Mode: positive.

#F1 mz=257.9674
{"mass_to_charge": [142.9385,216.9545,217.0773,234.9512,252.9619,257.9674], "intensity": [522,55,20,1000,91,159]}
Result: Reads as inorganic or metal-containing ion. Confidence 0.65. Observed at 32 s.

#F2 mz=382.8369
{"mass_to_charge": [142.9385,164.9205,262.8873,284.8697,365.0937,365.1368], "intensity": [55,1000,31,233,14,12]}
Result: Reads as inorganic or metal-containing ion. Confidence 0.80. Observed at 35 s.

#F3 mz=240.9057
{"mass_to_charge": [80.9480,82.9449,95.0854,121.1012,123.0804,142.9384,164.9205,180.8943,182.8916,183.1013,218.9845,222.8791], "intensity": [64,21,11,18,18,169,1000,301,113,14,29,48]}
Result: Reads as inorganic or metal-containing ion. Confidence 0.65. Observed at 36 s.

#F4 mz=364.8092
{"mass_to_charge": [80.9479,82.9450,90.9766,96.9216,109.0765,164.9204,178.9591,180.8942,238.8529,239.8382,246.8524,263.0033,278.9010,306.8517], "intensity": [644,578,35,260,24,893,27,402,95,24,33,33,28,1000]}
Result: Reads as inorganic or metal-containing ion. Confidence 0.80. Observed at 37 s.

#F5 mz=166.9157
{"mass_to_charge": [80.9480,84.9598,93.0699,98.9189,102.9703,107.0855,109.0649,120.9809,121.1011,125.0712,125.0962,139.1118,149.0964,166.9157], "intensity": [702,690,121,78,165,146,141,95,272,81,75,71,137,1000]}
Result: Formula: undetermined. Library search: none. Observed at 37 s.

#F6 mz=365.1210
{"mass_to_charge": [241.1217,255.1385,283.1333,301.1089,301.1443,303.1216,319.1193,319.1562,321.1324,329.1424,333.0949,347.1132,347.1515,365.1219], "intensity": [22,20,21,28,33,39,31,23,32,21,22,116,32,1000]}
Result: Neutral losses: CH4O to 333.0949, CO2 to 321.1324. Formula: undetermined. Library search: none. Observed at 42 s.

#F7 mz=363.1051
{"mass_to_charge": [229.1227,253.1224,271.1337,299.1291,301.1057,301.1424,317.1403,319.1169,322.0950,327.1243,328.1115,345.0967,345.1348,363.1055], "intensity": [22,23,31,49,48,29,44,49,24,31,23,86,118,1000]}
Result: The ion is C16H20NaO8+. Another ion of the same compound would help confirm this. Observed at 44 s.

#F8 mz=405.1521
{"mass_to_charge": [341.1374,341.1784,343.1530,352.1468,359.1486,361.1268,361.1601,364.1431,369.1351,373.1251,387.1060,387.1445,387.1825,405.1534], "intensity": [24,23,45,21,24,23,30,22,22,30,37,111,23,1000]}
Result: Best ion formula, uncertain: C19H26NaO8+. Observed at 47 s.

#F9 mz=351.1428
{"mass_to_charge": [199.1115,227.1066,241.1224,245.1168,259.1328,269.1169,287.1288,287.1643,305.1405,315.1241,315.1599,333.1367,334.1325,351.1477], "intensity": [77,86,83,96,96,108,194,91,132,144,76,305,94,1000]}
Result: Formula: undetermined. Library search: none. Observed at 48 s.

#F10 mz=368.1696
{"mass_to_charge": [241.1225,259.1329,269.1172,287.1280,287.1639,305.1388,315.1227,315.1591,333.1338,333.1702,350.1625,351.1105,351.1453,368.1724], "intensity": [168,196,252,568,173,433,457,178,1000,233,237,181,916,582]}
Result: Formula: undetermined. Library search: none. Observed at 50 s.

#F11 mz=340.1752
{"mass_to_charge": [231.1380,241.1224,259.0970,259.1330,277.1085,277.1437,287.1280,305.1030,305.1387,322.1306,322.1667,323.1144,323.1500,340.1763], "intensity": [214,187,194,516,291,551,427,504,912,323,253,813,1000,881], "assignment": ["C15H19O2+","C16H17O2+","C15H15O4+","C16H19O3+","","C16H21O4+","C17H19O4+","","C17H21O5+","","","","","C17H26NO6+ precursor"]}
Result: Ion C17H26NO6+, likely [M+NH4]+ of C17H22O6; structure open. Confidence 0.98. Observed at 53 s.

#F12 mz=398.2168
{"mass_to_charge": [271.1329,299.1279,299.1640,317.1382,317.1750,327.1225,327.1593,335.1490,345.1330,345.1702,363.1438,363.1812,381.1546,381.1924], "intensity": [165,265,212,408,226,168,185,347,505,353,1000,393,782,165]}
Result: Ion C20H32NO7+, likely [M+NH4]+ of C20H28O7; structure open. Observed at 57 s.

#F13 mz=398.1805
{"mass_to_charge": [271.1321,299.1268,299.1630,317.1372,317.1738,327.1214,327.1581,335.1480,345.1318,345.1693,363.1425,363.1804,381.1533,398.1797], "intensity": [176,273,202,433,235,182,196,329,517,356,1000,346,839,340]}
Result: Ion C19H28NO8+, likely [M+NH4]+ of C19H24O8; structure open. Observed at 58 s.

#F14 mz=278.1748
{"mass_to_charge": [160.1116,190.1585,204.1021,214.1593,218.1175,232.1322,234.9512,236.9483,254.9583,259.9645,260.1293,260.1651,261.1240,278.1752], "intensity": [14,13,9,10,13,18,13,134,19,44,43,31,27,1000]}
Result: Best ion formula, uncertain: C16H24NO3+. Observed at 64 s.

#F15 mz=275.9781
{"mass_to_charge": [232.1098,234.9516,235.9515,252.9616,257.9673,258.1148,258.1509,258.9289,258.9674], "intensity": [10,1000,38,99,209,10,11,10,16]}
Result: Reads as inorganic or metal-containing ion. Confidence 0.80. Observed at 67 s.

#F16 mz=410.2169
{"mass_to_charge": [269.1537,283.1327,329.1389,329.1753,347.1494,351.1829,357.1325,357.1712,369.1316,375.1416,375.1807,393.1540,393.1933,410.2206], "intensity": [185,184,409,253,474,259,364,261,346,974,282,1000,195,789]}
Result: Neutral losses: H2O + NH3 to 375.1807. Formula: undetermined. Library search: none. Observed at 73 s.

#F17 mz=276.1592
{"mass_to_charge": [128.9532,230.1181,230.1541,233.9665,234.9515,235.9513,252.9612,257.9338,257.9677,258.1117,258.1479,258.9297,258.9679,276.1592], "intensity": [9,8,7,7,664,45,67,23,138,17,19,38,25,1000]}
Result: Best ion formula, uncertain: C16H22NO3+. This spectrum alone may not be enough to confirm it. Observed at 74 s.

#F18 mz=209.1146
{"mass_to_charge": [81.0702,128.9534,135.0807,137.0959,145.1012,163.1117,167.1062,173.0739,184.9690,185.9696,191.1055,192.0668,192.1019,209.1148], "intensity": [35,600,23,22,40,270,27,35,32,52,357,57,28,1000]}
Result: Best ion formula, uncertain: C10H18NaO3+. This spectrum alone may not be enough to confirm it. Observed at 75 s.

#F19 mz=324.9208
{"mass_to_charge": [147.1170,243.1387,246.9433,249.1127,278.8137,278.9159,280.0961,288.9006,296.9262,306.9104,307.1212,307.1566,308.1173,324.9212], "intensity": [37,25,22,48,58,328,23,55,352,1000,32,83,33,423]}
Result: Neutral losses: H2O to 306.9104, CO to 296.9262, CH2O2 to 278.9159. Ranked ion formulas (unconfirmed): C6H3BrFN4O6+ (42% of fragment height). Top candidate: [M+H]+ of C6H2BrFN4O6. Assuming C6H3BrFN4O6+: fragment formulas: 296.9262 C5H3BrFN4O5+, 278.9159 C5HBrFN4O4+. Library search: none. Observed at 76 s.

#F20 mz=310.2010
{"mass_to_charge": [124.1121,184.1329,247.1330,250.1811,266.1289,266.2121,275.1305,292.1262,292.1585,292.1920,293.1118,293.1426,310.2014], "intensity": [126,23,6,11,11,19,5,7,11,16,9,17,1000], "assignment": ["C8H14N+","C10H18NO2+","C15H19O3+","","","C16H28NO2+","","","","","","","C17H28NO4+ precursor"]}
Result: Ion C17H28NO4+, likely [M+H]+ of C17H27NO4; structure open. Confidence 0.70. Observed at 80 s.

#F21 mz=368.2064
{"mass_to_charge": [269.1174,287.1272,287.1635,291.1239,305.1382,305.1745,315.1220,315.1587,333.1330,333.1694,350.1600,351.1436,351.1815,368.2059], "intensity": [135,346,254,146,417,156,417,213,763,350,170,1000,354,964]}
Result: Ion C19H30NO6+, likely [M+NH4]+ of C19H26O6; structure open. Observed at 92 s.

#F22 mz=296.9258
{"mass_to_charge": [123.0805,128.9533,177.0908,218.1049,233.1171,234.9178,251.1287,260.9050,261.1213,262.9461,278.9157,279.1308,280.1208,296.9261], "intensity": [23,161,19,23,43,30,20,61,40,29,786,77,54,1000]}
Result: Reads as inorganic or metal-containing ion. Confidence 0.80. Observed at 102 s.

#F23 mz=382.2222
{"mass_to_charge": [255.1374,273.1483,283.1326,301.1433,319.1539,329.1383,329.1750,347.1116,347.1490,347.1860,365.1229,365.1595,365.1968,382.2220], "intensity": [208,272,191,545,639,462,247,174,927,257,299,1000,191,627], "assignment": ["C17H19O2+","C17H21O3+","C18H19O3+","C18H21O4+","C18H23O5+","","C20H25O4+","","","C20H27O5+","","","","C20H32NO6+ precursor"]}
Result: Ion C20H32NO6+, likely [M+NH4]+ of C20H28O6; structure open. Confidence 0.88. Observed at 110 s.

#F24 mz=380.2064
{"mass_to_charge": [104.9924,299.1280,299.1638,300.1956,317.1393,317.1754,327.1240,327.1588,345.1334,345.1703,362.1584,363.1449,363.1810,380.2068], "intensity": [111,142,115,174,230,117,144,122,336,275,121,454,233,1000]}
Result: The ion is C20H30NO6+. Observed at 114 s.

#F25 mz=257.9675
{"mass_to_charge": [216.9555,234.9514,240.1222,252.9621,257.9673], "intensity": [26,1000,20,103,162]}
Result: Reads as inorganic or metal-containing ion. Confidence 0.65. Observed at 121 s.

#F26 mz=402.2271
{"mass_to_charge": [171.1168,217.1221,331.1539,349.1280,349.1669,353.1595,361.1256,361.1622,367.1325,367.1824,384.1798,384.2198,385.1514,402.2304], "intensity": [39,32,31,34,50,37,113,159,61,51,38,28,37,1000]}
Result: Fragments with one fitting formula: 171.1168 C13H15+. Formula: undetermined. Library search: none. Observed at 144 s.

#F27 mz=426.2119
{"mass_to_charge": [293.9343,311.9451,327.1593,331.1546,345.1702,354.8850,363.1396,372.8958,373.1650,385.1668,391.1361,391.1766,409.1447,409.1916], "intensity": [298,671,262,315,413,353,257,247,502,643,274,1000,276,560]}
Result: Best ion formula, uncertain: C21H32NO8+. This spectrum alone may not be enough to confirm it. Observed at 154 s.

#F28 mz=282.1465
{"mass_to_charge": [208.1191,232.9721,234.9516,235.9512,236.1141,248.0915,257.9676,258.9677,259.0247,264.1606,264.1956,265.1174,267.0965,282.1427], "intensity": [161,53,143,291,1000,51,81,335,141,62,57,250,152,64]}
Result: The ion is C13H25KNO3+. Another ion of the same compound would help confirm this. Observed at 188 s.

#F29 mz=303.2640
{"mass_to_charge": [81.0701,95.0853,107.0853,163.1477,180.1746,198.1853,208.1699,226.1802,244.1908,262.1039,284.9799,285.1213,285.1561,286.1377], "intensity": [17,19,16,40,81,18,21,1000,85,41,14,20,30,39], "assignment": ["","","","","","","","C13H24NO2+","C13H26NO3+","","","","",""]}
Result: [M+NH4]+ of C16H31NO3; a weak lead is Gly-C14:0, CCCCCCCCCCCCCC(=O)NCC(=O)O or something close to it. Confidence 0.51. Observed at 189 s.
Structure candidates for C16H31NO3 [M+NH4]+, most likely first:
- 9% Gly-C14:0, CCCCCCCCCCCCCC(=O)NCC(=O)O
- 3% CC(C)NC(=O)CCCCCCCCCCCC(=O)O (in silico)
- 88% other

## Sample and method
Source given for the study: environmental samples
MS platform: Q Exactive
Sample: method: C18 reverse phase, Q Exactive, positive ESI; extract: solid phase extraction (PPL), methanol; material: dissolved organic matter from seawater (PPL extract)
Data set: Lab ETNP 2017 and 2018
Keywords: DOM, marine metabolomes
